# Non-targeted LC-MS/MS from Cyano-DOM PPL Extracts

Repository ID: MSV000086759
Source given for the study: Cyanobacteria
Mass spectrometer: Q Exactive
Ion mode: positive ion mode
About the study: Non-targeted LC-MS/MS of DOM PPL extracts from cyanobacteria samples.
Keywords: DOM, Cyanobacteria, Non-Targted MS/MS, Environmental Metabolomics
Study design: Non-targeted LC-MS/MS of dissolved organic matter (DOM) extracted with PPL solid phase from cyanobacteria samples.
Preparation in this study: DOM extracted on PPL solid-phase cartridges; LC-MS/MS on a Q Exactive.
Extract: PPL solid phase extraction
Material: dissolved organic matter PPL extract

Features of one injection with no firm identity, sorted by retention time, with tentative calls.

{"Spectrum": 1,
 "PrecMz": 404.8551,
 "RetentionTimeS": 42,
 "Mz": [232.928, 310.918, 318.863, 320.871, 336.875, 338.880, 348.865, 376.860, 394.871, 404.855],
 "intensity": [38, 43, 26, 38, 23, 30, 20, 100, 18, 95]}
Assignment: Likely inorganic or metal-containing ion.

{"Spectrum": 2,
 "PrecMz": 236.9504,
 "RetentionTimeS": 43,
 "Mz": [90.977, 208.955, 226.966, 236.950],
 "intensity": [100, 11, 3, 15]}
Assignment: Likely inorganic or metal-containing ion.

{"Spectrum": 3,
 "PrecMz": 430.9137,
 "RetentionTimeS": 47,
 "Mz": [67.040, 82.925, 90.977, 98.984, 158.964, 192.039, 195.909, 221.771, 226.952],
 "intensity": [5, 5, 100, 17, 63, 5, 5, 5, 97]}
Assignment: Likely inorganic or metal-containing ion.
